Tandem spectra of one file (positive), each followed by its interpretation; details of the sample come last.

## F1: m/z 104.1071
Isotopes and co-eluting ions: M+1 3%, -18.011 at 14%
m=58.066 i=4 C3H8N+ dimethyliminium / m=60.081 i=27 C3H10N+ protonated trimethylamine / m=62.929 i=13 / m=86.096 i=1 / m=87.044 i=1 / m=104.107 i=100 C5H14NO+ (precursor)
Result: Likely Choline, C[N+](C)(C)CCO (C5H14NO, [M]+). Class: Organonitrogen compounds. Estimated probability 0.89. It comes off at 5.7 min. CE 30.
Possible structures for C5H14NO [M]+ (probability): Choline, C[N+](C)(C)CCO (89%); something else (11%)

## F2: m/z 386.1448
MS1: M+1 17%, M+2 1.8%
m=102.933 i=14 / m=161.063 i=48 / m=175.038 i=18 C10H7O3+ / m=179.074 i=18 C13H9N+• / m=207.065 i=100 C11H11O4+
Result: Composition C17H24NO9+; not identified further. This scan alone may not settle the call. Estimated probability 0.96. It comes off at 5.7 min. CE 30.

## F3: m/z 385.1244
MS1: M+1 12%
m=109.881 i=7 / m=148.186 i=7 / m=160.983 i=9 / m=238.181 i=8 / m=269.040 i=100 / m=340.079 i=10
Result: Formula candidates: C16H21N2O9+ 0.44. It comes off at 5.7 min. CE 30.

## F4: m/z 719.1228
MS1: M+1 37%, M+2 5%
m=89.060 i=5 C4H9O2+ / m=219.024 i=5 / m=345.757 i=3 / m=347.031 i=3 / m=379.043 i=100 C15H16KO9+ / m=484.957 i=3 / m=613.449 i=3 / m=715.295 i=3
Result: C30H32KO18+; most likely C30H32O18 as [M+K]+. No structure assigned. Another ion of the same compound would help confirm this. Estimated probability 0.81. It comes off at 5.7 min. CE 30.

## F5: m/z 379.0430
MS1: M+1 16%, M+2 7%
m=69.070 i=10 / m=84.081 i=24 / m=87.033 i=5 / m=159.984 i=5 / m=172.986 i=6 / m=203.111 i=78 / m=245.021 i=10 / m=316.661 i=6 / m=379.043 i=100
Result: Fragments with one fitting formula: 84.081 C5H10N+, 69.070 C5H9+. Often a marker: 84.081 (lysine or pipecolate immonium); isomers are possible. It comes off at 5.7 min. CE 30.

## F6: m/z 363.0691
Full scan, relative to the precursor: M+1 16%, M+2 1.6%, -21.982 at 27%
m=119.049 i=6 C8H7O+ / m=147.044 i=8 C9H7O2+ coumaroyl acylium / m=157.011 i=75 C4H6NaO5+ / m=175.039 i=33 C10H7O3+ / m=207.065 i=70 C11H11O4+ / m=229.047 i=100 C11H10NaO4+ / m=247.058 i=5 C11H12NaO5+ / m=363.069 i=41 C15H16NaO9+ (precursor)
Result: Likely Sinapoyl malate, COc1cc(C=CC(=O)OC(CC(=O)O)C(=O)O)cc(OC)c1O (C15H16O9, [M+Na]+). Class: Cinnamic acids and derivatives. Estimated probability 0.83. It comes off at 5.7 min. CE 30.
Possible structures for C15H16O9 [M+Na]+ (probability): Sinapoyl malate, COc1cc(C=CC(=O)OC(CC(=O)O)C(=O)O)cc(OC)c1O (83%); something else (17%)

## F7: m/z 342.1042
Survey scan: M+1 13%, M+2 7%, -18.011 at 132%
m=80.050 i=8 C5H6N+ / m=82.065 i=23 C5H8N+ / m=85.028 i=28 C4H5O2+ / m=87.026 i=31 C4H7S+ / m=97.028 i=8 C5H5O2+ / m=114.037 i=22 C5H8NS+ / m=132.048 i=100 C5H10NOS+ / m=145.050 i=9 C6H9O4+ / m=162.041 i=14 C6H12NS2+ / m=180.051 i=43 C6H14NOS2+
Result: [M+H]+ of C12H23NO6S2; best candidate, uncertain: 4-(methylthio)butyldesulfoglucosinolate, CSCCCCC(=NO)SC1OC(CO)C(O)C(O)C1O. Class: Organooxygen compounds. Estimated probability 0.67. It comes off at 5.7 min. CE 30.
Possible structures for C12H23NO6S2 [M+H]+ (probability): 4-(methylthio)butyldesulfoglucosinolate, CSCCCCC(=NO)SC1OC(CO)C(O)C(O)C1O (67%); something else (33%)

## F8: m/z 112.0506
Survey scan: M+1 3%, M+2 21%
m=69.045 i=4 C3H5N2+ (loss of HNCO) / m=70.065 i=7 / m=95.024 i=13 C4H3N2O+ (loss of NH3) / m=95.061 i=1 / m=96.044 i=1 / m=112.051 i=100 C4H6N3O+ (precursor)
Result: Likely Cytosine, N=c1ccnc(O)[nH]1 (C4H5N3O, [M+H]+). Class: Diazines. Estimated probability 0.81. It comes off at 5.7 min. CE 30.
Possible structures for C4H5N3O [M+H]+ (probability): Cytosine, N=c1ccnc(O)[nH]1 (81%); something else (19%)

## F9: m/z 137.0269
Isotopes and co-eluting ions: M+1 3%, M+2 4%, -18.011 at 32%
m=55.018 i=100 C3H3O+ (loss of CH6O2S) / m=65.006 i=30 CH5OS+ (loss of C3H4O2) / m=73.029 i=74 C3H5O2+ (loss of CH4OS) / m=119.016 i=17 C4H7O2S+ (loss of H2O) / m=122.036 i=16
Result: Likely 3-methylsulfinylpropanoic acid, C[S+]([O-])CCC(=O)O (C4H8O3S, [M+H]+). Class: Sulfoxides. Estimated probability 0.72. It comes off at 5.7 min. CE 30.
Possible structures for C4H8O3S [M+H]+ (probability): 3-methylsulfinylpropanoic acid, C[S+]([O-])CCC(=O)O (72%); something else (28%)

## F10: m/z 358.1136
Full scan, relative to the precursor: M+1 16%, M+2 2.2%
m=119.049 i=4 C8H7O+ / m=147.044 i=7 C9H7O2+ / m=175.039 i=32 C10H7O3+ / m=207.065 i=100 C11H11O4+
Result: [M+NH4]+ of C15H16O9; best candidate, uncertain: Sinapoyl malate, COc1cc(C=CC(=O)OC(CC(=O)O)C(=O)O)cc(OC)c1O. Class: Cinnamic acids and derivatives. Estimated probability 0.55. It comes off at 5.8 min. CE 30.
Possible structures for C15H16O9 [M+NH4]+ (probability): Sinapoyl malate, COc1cc(C=CC(=O)OC(CC(=O)O)C(=O)O)cc(OC)c1O (55%); something else (45%)

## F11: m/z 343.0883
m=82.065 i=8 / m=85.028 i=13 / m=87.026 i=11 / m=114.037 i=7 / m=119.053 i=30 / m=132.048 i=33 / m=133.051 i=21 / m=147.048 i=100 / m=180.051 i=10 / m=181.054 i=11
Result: Fragments with one fitting formula: 85.028 C4H5O2+, 82.065 C5H8N+. The spectrum may be mixed. It comes off at 5.8 min. CE 30.

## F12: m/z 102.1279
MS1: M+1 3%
m=56.050 i=3 / m=58.065 i=10 C3H8N+ (loss of C3H8) / m=59.073 i=2 / m=60.045 i=1 / m=72.081 i=3 C4H10N+ (loss of C2H6) / m=74.060 i=1 / m=74.096 i=18 C4H12N+ (loss of C2H4) / m=84.081 i=1 / m=85.029 i=1 / m=102.128 i=100 C6H16N+ (precursor)
Result: [M+H]+ of C6H15N; best candidate, uncertain: Triethylamine, CCN(CC)CC. Class: Organonitrogen compounds. Estimated probability 0.52. It comes off at 5.8 min. CE 30.
Possible structures for C6H15N [M+H]+ (probability): Triethylamine, CCN(CC)CC (52%); something else (48%)

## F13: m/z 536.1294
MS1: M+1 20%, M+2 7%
m=82.065 i=7 C5H8N+ / m=85.028 i=16 C4H5O2+ / m=87.027 i=10 C4H7S+ / m=97.029 i=5 C5H5O2+ / m=128.053 i=13 C6H10NS+ / m=130.069 i=19 C6H12NS+ / m=132.048 i=100 C5H10NOS+ / m=145.050 i=7 C6H9O4+ / m=178.036 i=6 / m=214.105 i=6
Result: C18H34NO11S3+; most likely C18H33NO11S3 as [M+H]+. No structure assigned. Class: Organooxygen compounds. Estimated probability 0.73. It comes off at 5.8 min. CE 30.

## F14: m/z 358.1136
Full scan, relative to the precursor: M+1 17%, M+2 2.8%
m=119.049 i=5 C8H7O+ / m=147.044 i=8 C9H7O2+ / m=175.039 i=37 C10H7O3+ / m=207.065 i=100 C11H11O4+
Result: [M+NH4]+ of C15H16O9; best candidate, uncertain: Sinapoyl malate, COc1cc(C=CC(=O)OC(CC(=O)O)C(=O)O)cc(OC)c1O. Class: Cinnamic acids and derivatives. Estimated probability 0.55. It comes off at 5.8 min. CE 30.
Possible structures for C15H16O9 [M+NH4]+ (probability): Sinapoyl malate, COc1cc(C=CC(=O)OC(CC(=O)O)C(=O)O)cc(OC)c1O (55%); something else (45%)

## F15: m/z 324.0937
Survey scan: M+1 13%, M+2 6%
m=82.065 i=7 C5H8N+ / m=87.026 i=3 / m=114.037 i=2 / m=130.069 i=6 C6H12NS+ / m=131.053 i=2 / m=162.041 i=100 C6H12NS2+ / m=324.094 i=15 C12H22NO5S2+ (precursor)
Result: Tentative composition C12H22NO5S2+. Estimated probability 0.84. It comes off at 5.8 min. CE 30.

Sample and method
Organism: Arabidopsis thaliana
MS platform: Thermo Q Exactive HF hybrid Orbitrap
Method: HILIC amide, positive mode
Material: plant tissue
Data set: Arabidopsis Nit1 knockout metabolomics
Accession: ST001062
